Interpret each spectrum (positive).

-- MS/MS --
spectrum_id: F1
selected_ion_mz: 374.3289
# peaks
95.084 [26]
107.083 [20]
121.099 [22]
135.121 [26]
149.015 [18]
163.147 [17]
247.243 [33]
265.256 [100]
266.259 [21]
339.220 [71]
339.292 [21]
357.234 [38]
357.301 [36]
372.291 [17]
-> Likely the lipid MG 18:1 (C21H40O4, [M+NH4]+). Retention 10.0 min.

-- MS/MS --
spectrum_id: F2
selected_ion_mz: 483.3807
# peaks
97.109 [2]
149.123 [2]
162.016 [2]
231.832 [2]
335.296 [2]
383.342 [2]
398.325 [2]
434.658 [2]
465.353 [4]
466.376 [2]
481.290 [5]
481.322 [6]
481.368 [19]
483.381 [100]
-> Tentative composition C30H52NaO3+. A better scan would help confirm this. Retention 10.0 min.

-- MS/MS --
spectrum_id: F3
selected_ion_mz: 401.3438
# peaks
83.048 [3]
97.064 [6] = C6H9O+
109.065 [13] = C7H9O+
129.093 [6] = C7H13O2+
135.119 [4] = C10H15+
137.133 [4]
149.136 [4]
171.139 [100] = C10H19O2+
172.141 [6]
175.090 [4]
297.077 [3]
383.327 [7]
399.777 [5]
401.345 [61] = C27H45O2+ precursor
-> Tentative composition C27H45O2+. Class: Steroids and steroid derivatives. Retention 10.0 min.
Ranked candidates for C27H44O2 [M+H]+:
- alfacalcidol, C=C1C(=CC=C2CCCC3(C)C2CCC3C(C)CCCC(C)C)CC(O)CC1O, p=0.47
- something else, p=0.53

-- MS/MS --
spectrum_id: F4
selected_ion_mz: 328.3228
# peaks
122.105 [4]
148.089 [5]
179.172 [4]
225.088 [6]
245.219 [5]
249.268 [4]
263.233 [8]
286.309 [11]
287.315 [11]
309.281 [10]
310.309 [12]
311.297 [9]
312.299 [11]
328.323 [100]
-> The ion is C20H42NO2+. Retention 10.0 min.

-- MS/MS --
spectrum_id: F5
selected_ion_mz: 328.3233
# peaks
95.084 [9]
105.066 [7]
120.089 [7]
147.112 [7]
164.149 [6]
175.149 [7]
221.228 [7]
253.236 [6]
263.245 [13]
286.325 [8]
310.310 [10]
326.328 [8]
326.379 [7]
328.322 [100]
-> Tentative composition C20H42NO2+. Retention 10.0 min.

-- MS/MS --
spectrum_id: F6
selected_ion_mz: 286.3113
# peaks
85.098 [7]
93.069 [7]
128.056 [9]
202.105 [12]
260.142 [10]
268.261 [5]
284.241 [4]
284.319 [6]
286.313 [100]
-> Tentative composition C18H40NO+. A better scan would help confirm this. Retention 10.1 min.

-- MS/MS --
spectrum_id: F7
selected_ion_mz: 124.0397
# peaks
78.034 [2] = C5H4N+ (CH2O2 lost)
84.044 [4]
124.039 [100] = C6H6NO2+ precursor
-> Likely formula C6H5NO2 ([M+H]+, ion C6H6NO2+). Retention 10.1 min.
Ranked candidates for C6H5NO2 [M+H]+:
- nicotinic acid, O=C(O)c1cccnc1, p=0.07
- Picolinic acid, O=C(O)c1ccccn1, p=0.07
- something else, p=0.86

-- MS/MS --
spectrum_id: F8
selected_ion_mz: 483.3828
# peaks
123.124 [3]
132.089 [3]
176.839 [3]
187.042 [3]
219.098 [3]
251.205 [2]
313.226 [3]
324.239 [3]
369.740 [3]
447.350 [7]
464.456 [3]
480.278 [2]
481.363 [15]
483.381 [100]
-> Tentative composition C30H52NaO3+. A better scan would help confirm this. Retention 10.1 min.

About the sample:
Organism or sample type: Mus musculus
Mass spectrometer: maXis
Preparation in this study: Extracts of mouse samples analysed by LC-MS on a maXis qTOF; extraction solvent blanks included.
Dataset: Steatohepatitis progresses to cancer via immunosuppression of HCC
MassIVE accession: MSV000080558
